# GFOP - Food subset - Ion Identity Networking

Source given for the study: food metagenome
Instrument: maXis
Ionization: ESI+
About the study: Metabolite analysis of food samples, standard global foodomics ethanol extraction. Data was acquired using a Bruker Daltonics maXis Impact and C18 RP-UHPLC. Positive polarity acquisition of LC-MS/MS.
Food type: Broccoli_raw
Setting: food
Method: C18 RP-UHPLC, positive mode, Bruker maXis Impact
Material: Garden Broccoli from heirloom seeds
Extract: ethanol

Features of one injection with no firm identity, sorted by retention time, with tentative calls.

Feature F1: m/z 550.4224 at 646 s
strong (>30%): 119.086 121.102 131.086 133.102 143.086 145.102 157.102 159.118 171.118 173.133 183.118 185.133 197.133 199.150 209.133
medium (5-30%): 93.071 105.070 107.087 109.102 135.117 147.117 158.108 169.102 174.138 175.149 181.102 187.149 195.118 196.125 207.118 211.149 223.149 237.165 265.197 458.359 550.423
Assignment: Ion formula probably C31H61KNO4+. This ion alone may not settle the call. (p = 0.67).
Peaks:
- m/z 93.071 C7H9+
- m/z 105.070 C8H9+
- m/z 107.087 C8H11+
- m/z 109.102 C8H13+
- m/z 119.086 C9H11+
- m/z 121.102 C9H13+
- m/z 131.086 C10H11+
- m/z 133.102 C10H13+
- m/z 135.117 C10H15+
- m/z 143.086 C11H11+
- m/z 145.102 C11H13+
- m/z 147.117 C11H15+
- m/z 157.102 C12H13+
- m/z 159.118 C12H15+
- m/z 169.102 C13H13+
- m/z 171.118 C13H15+
- m/z 173.133 C13H17+
- m/z 175.149 C13H19+
- m/z 183.118 C14H15+
- m/z 185.133 C14H17+
- m/z 187.149 C14H19+
- m/z 197.133 C15H17+
- m/z 199.150 C15H19+
- m/z 211.149 C16H19+
- m/z 550.423 precursor

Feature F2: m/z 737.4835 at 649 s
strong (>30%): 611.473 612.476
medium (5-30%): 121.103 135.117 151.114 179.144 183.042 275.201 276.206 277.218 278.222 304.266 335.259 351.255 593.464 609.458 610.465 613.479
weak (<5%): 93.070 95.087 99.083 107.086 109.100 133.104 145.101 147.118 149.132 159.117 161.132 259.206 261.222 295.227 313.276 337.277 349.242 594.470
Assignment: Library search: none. Candidate ion formulas, none certain: C41H69O11+ 0.30. Fragments with one fitting formula: 121.103 C9H13+.

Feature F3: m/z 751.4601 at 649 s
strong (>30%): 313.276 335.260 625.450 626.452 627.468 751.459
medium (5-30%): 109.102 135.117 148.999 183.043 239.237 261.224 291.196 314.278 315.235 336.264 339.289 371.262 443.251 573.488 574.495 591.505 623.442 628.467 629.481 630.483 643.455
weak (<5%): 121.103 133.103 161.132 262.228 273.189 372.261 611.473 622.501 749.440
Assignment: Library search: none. No formula scored well. Fragments with one fitting formula: 135.117 C10H15+, 109.102 C8H13+.

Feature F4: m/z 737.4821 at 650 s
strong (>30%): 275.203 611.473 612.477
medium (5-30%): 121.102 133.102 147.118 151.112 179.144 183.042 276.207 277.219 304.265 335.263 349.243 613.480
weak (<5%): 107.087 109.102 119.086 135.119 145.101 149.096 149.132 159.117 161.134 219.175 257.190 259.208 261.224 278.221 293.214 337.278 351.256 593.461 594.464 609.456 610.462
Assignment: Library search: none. No formula scored well. Fragments with one fitting formula: 133.102 C10H13+, 121.102 C9H13+.

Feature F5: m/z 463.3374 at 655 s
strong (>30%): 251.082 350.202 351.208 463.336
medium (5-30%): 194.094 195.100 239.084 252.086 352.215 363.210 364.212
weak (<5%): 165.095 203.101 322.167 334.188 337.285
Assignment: [M+H]+ of C30H42N2O2; a weak lead is 1,4-bis(octylamino)anthracene-9,10-dione, CCCCCCCCNc1ccc(NCCCCCCCC)c2c1C(=O)c1ccccc1C2=O or something close to it. Class: Anthracenes. (p = 0.52).
Ranked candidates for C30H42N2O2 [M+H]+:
- 1,4-bis(octylamino)anthracene-9,10-dione, CCCCCCCCNc1ccc(NCCCCCCCC)c2c1C(=O)c1ccccc1C2=O, p=26%
- 1,4-bis(2-ethylhexylamino)anthracene-9,10-dione, CCCCC(CC)CNc1ccc(NCC(CC)CCCC)c2c1C(=O)c1ccccc1C2=O, p=26%
- not listed, p=48%
Peaks:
- m/z 194.094 C14H12N+
- m/z 239.084 C19H11+
- m/z 251.082 C15H11N2O2+
- m/z 337.285 C20H37N2O2+ (C10H6 lost)
- m/z 351.208 C22H27N2O2+ (C8H16 lost)
- m/z 363.210 C23H27N2O2+ (C7H16 lost)
- m/z 463.336 precursor

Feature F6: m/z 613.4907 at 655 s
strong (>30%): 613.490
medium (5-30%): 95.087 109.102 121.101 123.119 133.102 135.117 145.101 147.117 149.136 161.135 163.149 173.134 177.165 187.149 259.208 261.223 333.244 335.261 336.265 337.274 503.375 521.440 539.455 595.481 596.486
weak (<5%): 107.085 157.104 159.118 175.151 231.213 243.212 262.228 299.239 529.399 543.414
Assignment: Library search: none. No formula scored well. Neutral losses: H2O to 595.481. Fragments with one fitting formula: 163.149 C12H19+, 147.117 C11H15+, 135.117 C10H15+, 109.102 C8H13+.

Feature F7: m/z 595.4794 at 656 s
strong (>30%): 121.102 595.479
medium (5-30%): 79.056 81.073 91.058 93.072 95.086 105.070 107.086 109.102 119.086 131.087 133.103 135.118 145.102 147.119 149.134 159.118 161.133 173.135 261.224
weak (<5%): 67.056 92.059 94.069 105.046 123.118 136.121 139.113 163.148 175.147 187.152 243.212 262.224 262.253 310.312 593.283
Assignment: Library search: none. No formula scored well. Fragments with one fitting formula: 135.118 C10H15+, 123.118 C9H15+, 121.102 C9H13+, 119.086 C9H11+, 109.102 C8H13+, 107.086 C8H11+, 95.086 C7H11+.

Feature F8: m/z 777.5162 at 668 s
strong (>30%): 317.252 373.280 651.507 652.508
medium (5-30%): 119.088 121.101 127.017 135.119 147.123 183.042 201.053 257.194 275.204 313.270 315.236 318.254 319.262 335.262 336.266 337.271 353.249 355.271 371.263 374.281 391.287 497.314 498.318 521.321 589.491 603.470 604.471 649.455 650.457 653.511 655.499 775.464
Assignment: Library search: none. No formula scored well. Fragments with one fitting formula: 147.123 C5H15N4O+, 121.101 C9H13+.

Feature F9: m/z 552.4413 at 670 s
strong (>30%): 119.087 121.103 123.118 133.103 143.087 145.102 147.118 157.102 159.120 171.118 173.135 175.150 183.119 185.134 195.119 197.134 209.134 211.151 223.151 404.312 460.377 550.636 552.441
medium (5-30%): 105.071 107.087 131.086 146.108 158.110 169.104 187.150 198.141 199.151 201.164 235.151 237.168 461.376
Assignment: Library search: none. No formula scored well. Neutral losses: C3H9NO2 to 461.376. Fragments with one fitting formula: 123.118 C9H15+.

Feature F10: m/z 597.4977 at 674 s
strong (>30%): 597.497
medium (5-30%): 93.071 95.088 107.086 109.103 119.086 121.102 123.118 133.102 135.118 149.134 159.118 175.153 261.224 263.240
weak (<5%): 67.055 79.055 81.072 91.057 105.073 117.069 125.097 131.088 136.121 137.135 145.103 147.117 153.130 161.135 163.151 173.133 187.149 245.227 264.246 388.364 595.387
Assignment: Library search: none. No formula scored well. Fragments with one fitting formula: 147.117 C11H15+, 135.118 C10H15+, 133.102 C10H13+, 123.118 C9H15+, 121.102 C9H13+, 107.086 C8H11+, 93.071 C7H9+, 79.055 C6H7+, 67.055 C5H7+.

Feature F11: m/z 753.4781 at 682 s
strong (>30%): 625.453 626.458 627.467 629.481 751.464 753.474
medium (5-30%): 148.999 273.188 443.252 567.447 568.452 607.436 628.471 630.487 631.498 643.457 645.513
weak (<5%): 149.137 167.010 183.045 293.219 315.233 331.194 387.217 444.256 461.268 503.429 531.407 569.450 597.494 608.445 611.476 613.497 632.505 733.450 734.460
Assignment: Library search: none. Candidate ion formulas, none certain: C41H69O12+ 0.33.

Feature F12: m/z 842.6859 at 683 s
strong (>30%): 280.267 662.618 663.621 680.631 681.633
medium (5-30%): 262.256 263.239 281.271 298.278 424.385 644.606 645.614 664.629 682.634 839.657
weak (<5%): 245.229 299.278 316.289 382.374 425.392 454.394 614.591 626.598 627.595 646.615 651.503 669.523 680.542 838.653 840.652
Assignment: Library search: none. No formula scored well. Neutral losses: C6H10O5 to 680.631, C6H12O6 to 662.618.

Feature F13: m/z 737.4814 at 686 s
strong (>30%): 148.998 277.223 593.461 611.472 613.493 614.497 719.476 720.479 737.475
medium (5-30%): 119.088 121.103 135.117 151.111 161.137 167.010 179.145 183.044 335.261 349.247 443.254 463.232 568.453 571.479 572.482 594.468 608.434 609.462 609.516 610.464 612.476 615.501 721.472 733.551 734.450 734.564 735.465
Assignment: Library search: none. No formula scored well. Fragments with one fitting formula: 135.117 C10H15+.

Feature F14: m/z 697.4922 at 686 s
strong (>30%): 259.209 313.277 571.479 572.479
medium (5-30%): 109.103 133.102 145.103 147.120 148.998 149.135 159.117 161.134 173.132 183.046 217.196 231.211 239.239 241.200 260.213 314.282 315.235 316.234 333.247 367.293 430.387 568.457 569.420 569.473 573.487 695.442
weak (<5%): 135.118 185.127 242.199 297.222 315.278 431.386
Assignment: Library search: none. No formula scored well. Fragments with one fitting formula: 159.117 C12H15+, 133.102 C10H13+.

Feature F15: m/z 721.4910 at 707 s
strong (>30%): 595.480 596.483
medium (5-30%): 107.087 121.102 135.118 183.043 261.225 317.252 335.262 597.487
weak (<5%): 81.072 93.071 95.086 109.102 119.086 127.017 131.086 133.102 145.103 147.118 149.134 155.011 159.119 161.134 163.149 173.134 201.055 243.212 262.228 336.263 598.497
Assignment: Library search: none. No formula scored well. Fragments with one fitting formula: 135.118 C10H15+, 121.102 C9H13+, 107.087 C8H11+.

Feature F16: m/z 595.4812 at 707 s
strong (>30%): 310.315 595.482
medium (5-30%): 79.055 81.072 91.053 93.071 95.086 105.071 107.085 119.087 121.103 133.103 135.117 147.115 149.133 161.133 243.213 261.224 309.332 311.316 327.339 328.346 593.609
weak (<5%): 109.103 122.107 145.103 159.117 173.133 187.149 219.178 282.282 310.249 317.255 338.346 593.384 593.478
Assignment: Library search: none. No formula scored well. Fragments with one fitting formula: 173.133 C13H17+, 161.133 C12H17+, 159.117 C12H15+, 149.133 C11H17+, 135.117 C10H15+, 95.086 C7H11+, 93.071 C7H9+, 79.055 C6H7+.
